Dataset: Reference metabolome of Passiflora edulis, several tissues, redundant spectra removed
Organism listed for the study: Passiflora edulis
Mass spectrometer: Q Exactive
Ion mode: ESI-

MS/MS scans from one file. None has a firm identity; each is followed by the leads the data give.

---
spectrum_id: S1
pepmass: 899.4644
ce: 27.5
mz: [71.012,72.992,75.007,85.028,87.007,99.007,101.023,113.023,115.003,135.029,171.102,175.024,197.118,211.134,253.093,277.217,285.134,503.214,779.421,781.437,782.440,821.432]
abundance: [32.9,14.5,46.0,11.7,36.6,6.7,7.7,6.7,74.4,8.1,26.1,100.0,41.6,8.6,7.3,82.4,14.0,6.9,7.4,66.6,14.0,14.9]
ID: Best ion formula, uncertain: C45H71O18-.

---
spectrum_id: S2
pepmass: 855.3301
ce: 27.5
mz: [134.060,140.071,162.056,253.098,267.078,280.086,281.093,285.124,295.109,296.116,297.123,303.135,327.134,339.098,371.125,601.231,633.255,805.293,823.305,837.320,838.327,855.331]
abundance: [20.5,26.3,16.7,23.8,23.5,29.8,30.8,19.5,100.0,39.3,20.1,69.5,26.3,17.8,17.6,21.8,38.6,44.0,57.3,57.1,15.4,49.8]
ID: Mass differences fit CH4O to 823.305. Peaks explained: 823.305 C40H47N4O15-, 295.109 C17H15N2O3-. Best ion formula, uncertain: C41H51N4O16-. Confidence 0.56.

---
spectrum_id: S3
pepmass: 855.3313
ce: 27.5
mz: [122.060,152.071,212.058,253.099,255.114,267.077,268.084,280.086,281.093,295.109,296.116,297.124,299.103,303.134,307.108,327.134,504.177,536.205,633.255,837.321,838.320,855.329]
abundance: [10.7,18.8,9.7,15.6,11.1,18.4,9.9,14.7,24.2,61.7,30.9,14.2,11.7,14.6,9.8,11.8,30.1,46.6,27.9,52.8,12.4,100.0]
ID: Best ion formula, uncertain: C41H51N4O16-. Confidence 0.56.

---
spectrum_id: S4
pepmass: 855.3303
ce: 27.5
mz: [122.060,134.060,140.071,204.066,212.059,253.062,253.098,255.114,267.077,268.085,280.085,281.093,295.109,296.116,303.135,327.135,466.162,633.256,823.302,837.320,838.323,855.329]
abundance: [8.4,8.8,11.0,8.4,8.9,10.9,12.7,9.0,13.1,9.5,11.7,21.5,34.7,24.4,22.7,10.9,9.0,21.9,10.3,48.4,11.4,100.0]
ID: Fragment formulas: 837.320 C41H49N4O15-, 633.256 C32H41O13-, 303.135 C16H19N2O4-, 295.109 C17H15N2O3-, 253.098 C15H13N2O2-, 253.062 C14H9N2O3-. Best ion formula, uncertain: C41H51N4O16-. Confidence 0.56.

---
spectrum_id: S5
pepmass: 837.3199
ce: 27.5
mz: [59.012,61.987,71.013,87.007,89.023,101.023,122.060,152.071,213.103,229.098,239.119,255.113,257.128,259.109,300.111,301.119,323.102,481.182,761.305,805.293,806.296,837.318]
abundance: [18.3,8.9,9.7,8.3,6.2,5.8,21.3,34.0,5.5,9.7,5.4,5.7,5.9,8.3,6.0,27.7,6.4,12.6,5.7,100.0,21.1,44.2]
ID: Tentatively Ep-PxB-2, COC(=O)C1C(=O)c2c([nH]c(Cc3[nH]c(C=O)c(C)c3CCOC3OC(CO)C(O)C(O)C3O)c2C)C1c1[nH]c(C=C2NC(=O)C(C(O)CO)=C2C)c(C)c1CCC(=O)O or a related isomer (C41H50N4O15, [M-H]-). Confidence 0.69.
Ranked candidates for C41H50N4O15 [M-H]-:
Ep-PxB-2, COC(=O)C1C(=O)c2c([nH]c(Cc3[nH]c(C=O)c(C)c3CCOC3OC(CO)C(O)C(O)C3O)c2C)C1c1[nH]c(C=C2NC(=O)C(C(O)CO)=C2C)c(C)c1CCC(=O)O, p=0.69
none of these, p=0.31

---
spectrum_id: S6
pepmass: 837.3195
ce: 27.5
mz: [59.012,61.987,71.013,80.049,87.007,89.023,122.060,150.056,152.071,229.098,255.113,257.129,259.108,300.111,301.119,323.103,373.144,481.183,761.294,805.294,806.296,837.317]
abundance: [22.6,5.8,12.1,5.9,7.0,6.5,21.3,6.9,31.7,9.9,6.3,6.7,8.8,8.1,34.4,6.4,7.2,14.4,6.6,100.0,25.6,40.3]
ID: Tentatively Ep-PxB-2, COC(=O)C1C(=O)c2c([nH]c(Cc3[nH]c(C=O)c(C)c3CCOC3OC(CO)C(O)C(O)C3O)c2C)C1c1[nH]c(C=C2NC(=O)C(C(O)CO)=C2C)c(C)c1CCC(=O)O or a related isomer (C41H50N4O15, [M-H]-). Likely class: Tetrapyrroles and derivatives. Confidence 0.69.
Ranked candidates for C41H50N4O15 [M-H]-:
Ep-PxB-2, COC(=O)C1C(=O)c2c([nH]c(Cc3[nH]c(C=O)c(C)c3CCOC3OC(CO)C(O)C(O)C3O)c2C)C1c1[nH]c(C=C2NC(=O)C(C(O)CO)=C2C)c(C)c1CCC(=O)O, p=0.69
none of these, p=0.31

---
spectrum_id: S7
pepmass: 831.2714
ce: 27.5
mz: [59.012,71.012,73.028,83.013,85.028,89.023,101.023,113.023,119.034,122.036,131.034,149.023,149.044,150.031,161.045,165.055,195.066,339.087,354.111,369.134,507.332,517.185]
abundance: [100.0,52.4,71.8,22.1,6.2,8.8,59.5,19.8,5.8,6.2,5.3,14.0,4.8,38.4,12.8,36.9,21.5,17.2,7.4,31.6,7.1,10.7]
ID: Small ions: 150.031 C6H4N3O2-, 122.036 C5H4N3O-. No confident formula. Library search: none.

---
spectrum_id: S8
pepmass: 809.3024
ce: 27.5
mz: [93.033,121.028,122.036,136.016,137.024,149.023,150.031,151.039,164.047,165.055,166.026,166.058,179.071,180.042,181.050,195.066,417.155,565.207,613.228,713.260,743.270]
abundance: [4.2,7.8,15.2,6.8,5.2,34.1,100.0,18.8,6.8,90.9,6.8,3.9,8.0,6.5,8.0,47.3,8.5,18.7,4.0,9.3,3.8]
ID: Small ions: 166.026 C6H4N3O3-, 150.031 C6H4N3O2-, 122.036 C5H4N3O-. No confident formula. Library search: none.

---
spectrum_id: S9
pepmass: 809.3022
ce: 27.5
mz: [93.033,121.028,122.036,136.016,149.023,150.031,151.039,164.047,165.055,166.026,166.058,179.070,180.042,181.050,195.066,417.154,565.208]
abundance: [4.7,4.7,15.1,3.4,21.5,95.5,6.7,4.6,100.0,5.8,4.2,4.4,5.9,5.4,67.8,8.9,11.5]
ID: Small ions: 166.026 C6H4N3O3-, 150.031 C6H4N3O2-, 122.036 C5H4N3O-. No confident formula. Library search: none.

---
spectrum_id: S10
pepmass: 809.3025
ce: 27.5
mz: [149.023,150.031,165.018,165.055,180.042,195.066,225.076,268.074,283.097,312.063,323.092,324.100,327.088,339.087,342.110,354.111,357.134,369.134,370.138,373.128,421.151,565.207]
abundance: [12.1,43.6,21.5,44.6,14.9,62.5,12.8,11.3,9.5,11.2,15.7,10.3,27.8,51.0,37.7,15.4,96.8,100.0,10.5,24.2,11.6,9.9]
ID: Tentatively COc1cc(C(O)C(CO)Oc2c(OC)cc(C(O)C(CO)Oc3c(OC)cc(C4Oc5c(OC)cc(C=CCO)cc5C4CO)cc3OC)cc2OC)ccc1O or a related isomer (C42H50O16, [M-H]-).

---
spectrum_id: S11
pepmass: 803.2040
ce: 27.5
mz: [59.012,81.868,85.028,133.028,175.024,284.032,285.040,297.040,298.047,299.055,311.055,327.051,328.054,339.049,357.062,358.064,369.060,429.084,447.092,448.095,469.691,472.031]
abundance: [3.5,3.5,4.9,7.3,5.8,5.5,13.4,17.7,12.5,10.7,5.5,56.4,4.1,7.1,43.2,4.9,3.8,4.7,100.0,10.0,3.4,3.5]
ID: Best ion formula, uncertain: C37H39O20-.

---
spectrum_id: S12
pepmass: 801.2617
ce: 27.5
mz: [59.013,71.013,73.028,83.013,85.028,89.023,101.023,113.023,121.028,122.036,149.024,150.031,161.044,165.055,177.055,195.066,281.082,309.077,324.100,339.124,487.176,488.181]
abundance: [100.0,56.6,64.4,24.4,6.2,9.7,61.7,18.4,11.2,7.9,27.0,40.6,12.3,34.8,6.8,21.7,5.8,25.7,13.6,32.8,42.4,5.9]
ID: Small ions: 150.031 C6H4N3O2-, 122.036 C5H4N3O-. No confident formula. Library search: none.

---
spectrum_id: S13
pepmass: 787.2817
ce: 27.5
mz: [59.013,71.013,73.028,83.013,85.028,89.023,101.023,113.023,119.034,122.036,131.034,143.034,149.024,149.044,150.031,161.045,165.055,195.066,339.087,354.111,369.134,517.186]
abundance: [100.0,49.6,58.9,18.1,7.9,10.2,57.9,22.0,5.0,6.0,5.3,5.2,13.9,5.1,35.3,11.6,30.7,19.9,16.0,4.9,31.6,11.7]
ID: Small ions: 150.031 C6H4N3O2-, 122.036 C5H4N3O-. No confident formula. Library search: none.

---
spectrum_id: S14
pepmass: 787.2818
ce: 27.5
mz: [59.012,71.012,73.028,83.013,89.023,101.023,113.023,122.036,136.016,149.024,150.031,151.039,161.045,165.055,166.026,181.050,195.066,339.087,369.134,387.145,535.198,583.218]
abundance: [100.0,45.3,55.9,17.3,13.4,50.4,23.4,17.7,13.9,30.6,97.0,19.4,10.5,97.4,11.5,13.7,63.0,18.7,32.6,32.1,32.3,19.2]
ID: Small ions: 166.026 C6H4N3O3-, 150.031 C6H4N3O2-, 122.036 C5H4N3O-. No confident formula. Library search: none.

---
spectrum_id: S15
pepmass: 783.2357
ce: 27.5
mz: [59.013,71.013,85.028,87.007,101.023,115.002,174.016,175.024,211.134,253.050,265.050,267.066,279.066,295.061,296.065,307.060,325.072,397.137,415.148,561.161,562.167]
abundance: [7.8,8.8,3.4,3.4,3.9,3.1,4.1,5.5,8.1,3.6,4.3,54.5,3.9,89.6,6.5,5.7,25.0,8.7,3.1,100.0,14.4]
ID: Main product ions: 561.161 C27H29O13-, 295.061 C17H11O5-. Best ion formula, uncertain: C35H43O20-. Confidence 0.73.

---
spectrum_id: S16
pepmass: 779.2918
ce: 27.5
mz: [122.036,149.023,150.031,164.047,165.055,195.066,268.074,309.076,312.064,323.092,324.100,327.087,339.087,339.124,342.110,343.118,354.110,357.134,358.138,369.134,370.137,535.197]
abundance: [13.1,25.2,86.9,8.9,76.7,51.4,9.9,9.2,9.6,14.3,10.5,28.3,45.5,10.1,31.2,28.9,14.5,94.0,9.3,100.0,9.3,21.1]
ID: C41H47O15-; most likely C41H48O15 as [M-H]-. No structure assigned.

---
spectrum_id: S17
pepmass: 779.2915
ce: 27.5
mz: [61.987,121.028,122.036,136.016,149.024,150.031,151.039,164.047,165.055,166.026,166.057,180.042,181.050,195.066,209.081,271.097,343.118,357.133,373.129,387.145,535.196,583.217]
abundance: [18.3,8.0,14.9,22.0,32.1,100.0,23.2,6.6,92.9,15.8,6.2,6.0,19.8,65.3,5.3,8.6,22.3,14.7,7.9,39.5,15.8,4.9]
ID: Small ions: 166.026 C6H4N3O3-, 150.031 C6H4N3O2-, 122.036 C5H4N3O-. No confident formula. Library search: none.

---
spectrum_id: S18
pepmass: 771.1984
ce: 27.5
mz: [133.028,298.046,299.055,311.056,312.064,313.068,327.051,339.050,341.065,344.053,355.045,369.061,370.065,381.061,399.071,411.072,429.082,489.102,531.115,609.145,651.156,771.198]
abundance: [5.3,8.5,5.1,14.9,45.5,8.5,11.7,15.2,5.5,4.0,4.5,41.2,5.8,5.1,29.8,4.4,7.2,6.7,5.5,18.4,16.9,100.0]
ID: C33H39O21-; most likely C33H40O21 as [M-H]-. No structure assigned.

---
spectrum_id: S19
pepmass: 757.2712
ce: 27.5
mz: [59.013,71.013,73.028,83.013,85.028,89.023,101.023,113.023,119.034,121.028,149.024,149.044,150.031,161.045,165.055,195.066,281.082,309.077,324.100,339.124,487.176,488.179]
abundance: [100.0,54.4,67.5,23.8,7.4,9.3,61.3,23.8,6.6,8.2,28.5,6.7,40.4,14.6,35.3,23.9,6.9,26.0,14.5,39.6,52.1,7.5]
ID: Small ions: 150.031 C6H4N3O2-. No confident formula. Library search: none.

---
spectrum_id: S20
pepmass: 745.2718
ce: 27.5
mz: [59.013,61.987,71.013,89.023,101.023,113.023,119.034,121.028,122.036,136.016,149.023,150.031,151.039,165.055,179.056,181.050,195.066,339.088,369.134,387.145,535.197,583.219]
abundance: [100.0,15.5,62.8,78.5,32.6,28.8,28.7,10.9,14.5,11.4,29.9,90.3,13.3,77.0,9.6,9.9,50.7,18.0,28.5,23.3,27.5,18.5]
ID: Small ions: 150.031 C6H4N3O2-, 122.036 C5H4N3O-. No confident formula. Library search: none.

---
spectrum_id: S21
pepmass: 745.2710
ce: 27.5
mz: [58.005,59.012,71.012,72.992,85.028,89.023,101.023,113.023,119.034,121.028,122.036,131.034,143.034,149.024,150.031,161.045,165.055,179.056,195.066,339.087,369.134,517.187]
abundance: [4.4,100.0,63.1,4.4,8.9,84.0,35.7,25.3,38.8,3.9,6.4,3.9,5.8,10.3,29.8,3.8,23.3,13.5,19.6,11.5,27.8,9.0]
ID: Small ions: 150.031 C6H4N3O2-, 122.036 C5H4N3O-. No confident formula. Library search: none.

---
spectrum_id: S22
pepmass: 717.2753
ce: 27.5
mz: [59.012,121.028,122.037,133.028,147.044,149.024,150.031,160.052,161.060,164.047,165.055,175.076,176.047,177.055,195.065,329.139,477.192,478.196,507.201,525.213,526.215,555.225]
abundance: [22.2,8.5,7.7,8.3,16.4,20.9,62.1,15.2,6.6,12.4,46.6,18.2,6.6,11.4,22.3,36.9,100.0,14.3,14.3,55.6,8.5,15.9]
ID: Mass differences fit C6H10O5 to 555.225. Small ions: 150.031 C6H4N3O2-, 122.037 C5H4N3O-. No confident formula. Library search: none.
